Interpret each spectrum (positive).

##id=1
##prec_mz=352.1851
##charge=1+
207.1129 = 51 = C11H15N2O2+ loss of C6H11NO3,
166.0864 = 95 = C9H12NO2+ loss of C8H14N2O3,
159.0765 = 27 = C6H11N2O3+ loss of C11H15NO2,
143.1180 = 24 = C7H15N2O+,
143.0818 = 16 = C6H11N2O2+,
141.0660 = 18 = C6H9N2O2+,
136.0761 = 56 = C8H10NO+,
129.1025 = 31 = C6H13N2O+,
120.0809 = 100 = C8H10N+,
86.0965 = 62 = C5H12N+,
84.0808 = 35 = C5H10N+,
84.0445 = 17 = C4H6NO+,
72.0810 = 41 = C4H10N+,
70.0654 = 49 = C4H8N+
END
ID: C17H26N3O5+; most likely C17H25N3O5 as [M+H]+. No structure assigned. RT = 100 s

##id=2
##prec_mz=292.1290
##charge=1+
292.1291 = 13 = C14H18N3O4+ (precursor),
246.1235 = 10 = C13H16N3O2+ loss of CH2O2,
205.0974 = 42 = C11H13N2O2+ loss of C3H5NO2,
189.0743 = 12,
188.0709 = 100 = C11H10NO2+ loss of C3H8N2O2,
159.0916 = 8 = C10H11N2+ loss of C4H7NO4,
146.0603 = 13 = C9H8NO+ loss of C5H10N2O3,
132.0811 = 10 = C9H10N+ loss of C5H8N2O4,
130.0654 = 6 = C9H8N+ loss of C5H10N2O4,
115.0503 = 10 = C4H7N2O2+ loss of C10H11NO2,
86.0965 = 13 = C5H12N+,
84.0808 = 6 = C5H10N+,
70.0654 = 8 = C4H8N+,
60.0448 = 20 = C2H6NO+
END
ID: [M+H]+ of C14H17N3O4; probably NC(CO)C(=O)NC(Cc1c[nH]c2ccccc12)C(=O)O or a near isomer. Class: Carboxylic acids and derivatives. RT = 100 s.
Ranked candidates for C14H17N3O4 [M+H]+: NC(CO)C(=O)NC(Cc1c[nH]c2ccccc12)C(=O)O: 0.73; none of these: 0.27

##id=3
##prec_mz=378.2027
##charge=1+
263.1388 = 15 = C14H19N2O3+ loss of C5H9NO2,
236.1478 = 7,
235.1441 = 49 = C13H19N2O2+ loss of C6H9NO3,
197.1292 = 5 = C10H17N2O2+ loss of C9H11NO3,
169.1335 = 17 = C9H17N2O+,
137.0794 = 7,
136.0760 = 80 = C8H10NO+,
129.1022 = 8 = C6H13N2O+,
117.0743 = 6,
116.0707 = 100 = C5H10NO2+,
86.0965 = 24 = C5H12N+,
84.0808 = 8 = C5H10N+,
72.0811 = 33 = C4H10N+,
70.0654 = 44 = C4H8N+
END
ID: Tentatively Tyr-Val-Pro, CC(C)C(NC(=O)C(N)Cc1ccc(O)cc1)C(=O)N1CCCC1C(=O)O or a related isomer (C19H27N3O5, [M+H]+). Class: Carboxylic acids and derivatives. RT = 101 s.
Ranked candidates for C19H27N3O5 [M+H]+: Val-Tyr-Pro, CC(C)C(N)C(=O)NC(Cc1ccc(O)cc1)C(=O)N1CCCC1C(=O)O: 0.27; Tyr-Val-Pro, CC(C)C(NC(=O)C(N)Cc1ccc(O)cc1)C(=O)N1CCCC1C(=O)O: 0.20; none of these: 0.53

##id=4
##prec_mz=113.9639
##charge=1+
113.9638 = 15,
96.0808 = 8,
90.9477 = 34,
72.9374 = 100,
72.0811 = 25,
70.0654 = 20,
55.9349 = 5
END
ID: Probably not a sample metabolite as such: iron adduct ion, FeC2H4NO+. RT = 101 s

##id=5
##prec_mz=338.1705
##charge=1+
338.1689 = 28 = C16H24N3O5+ (precursor),
173.0923 = 51 = C7H13N2O3+ loss of C9H11NO2,
166.0863 = 53 = C9H12NO2+ loss of C7H12N2O3,
145.0974 = 100 = C6H13N2O2+ loss of C10H11NO3,
129.1024 = 29 = C6H13N2O+,
127.0868 = 14 = C6H11N2O+,
120.0810 = 70 = C8H10N+,
101.0711 = 17 = C4H9N2O+,
100.0756 = 25 = C5H10NO+,
86.0965 = 68 = C5H12N+,
84.0810 = 35 = C5H10N+,
74.0603 = 29 = C3H8NO+,
72.0811 = 33 = C4H10N+,
70.0655 = 50 = C4H8N+
END
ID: Tentatively Thr-Ala-Phe, CC(NC(=O)C(N)C(C)O)C(=O)NC(Cc1ccccc1)C(=O)O or a related isomer (C16H23N3O5, [M+H]+). RT = 104 s.
Ranked candidates for C16H23N3O5 [M+H]+: Thr-Ala-Phe, CC(NC(=O)C(N)C(C)O)C(=O)NC(Cc1ccccc1)C(=O)O: 0.27; Ala-Thr-Phe, CC(N)C(=O)NC(C(=O)NC(Cc1ccccc1)C(=O)O)C(C)O: 0.05; none of these: 0.68

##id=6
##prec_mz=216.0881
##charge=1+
216.0881 = 56 = C10H10N5O+ (precursor),
148.0620 = 21 = C6H6N5+ loss of C4H4O,
129.1025 = 10,
86.0965 = 12,
84.0809 = 7,
82.0369 = 5,
81.0337 = 100 = C5H5O+ loss of C5H5N5,
72.0811 = 60,
70.0655 = 15
END
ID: Tentatively kinetin, c1coc(CNc2[nH]cnc3ncnc2-3)c1 (C10H9N5O, [M+H]+). Class: Imidazopyrimidines. RT = 104 s.
Ranked candidates for C10H9N5O [M+H]+: kinetin, c1coc(CNc2[nH]cnc3ncnc2-3)c1: 0.64; N-(furan-2-ylmethyl)-6,9-dihydropurin-8-imine, C1=NCC2=NC(=NCc3ccco3)NC2=N1: 0.06; none of these: 0.30

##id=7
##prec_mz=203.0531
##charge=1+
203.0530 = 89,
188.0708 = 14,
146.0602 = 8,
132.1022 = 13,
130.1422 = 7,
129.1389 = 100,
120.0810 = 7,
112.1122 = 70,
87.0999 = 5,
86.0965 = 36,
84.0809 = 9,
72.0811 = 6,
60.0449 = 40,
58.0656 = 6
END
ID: By mass alone: 60.0449 C2H6NO+. RT = 105 s

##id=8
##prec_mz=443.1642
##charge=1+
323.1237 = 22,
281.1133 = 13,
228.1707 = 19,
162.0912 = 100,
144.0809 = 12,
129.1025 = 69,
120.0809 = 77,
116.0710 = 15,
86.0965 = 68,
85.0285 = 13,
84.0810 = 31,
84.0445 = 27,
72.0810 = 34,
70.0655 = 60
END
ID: By mass alone: 144.0809 C10H10N+, 129.1025 C6H13N2O+, 120.0809 C8H10N+, 116.0710 C5H10NO2+, 86.0965 C5H12N+, 85.0285 C4H5O2+, 84.0810 C5H10N+, 84.0445 C4H6NO+, 72.0810 C4H10N+, 70.0655 C4H8N+. RT = 107 s

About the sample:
Sample origin: Prevotella buccae
Mass spectrometer: Q Exactive
Preparation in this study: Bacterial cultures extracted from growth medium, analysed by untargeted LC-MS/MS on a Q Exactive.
Run details: strain: G000184945 | Segatella buccae A021; treatment: bile acids added; time: 72 h; material: bacterial culture
Project: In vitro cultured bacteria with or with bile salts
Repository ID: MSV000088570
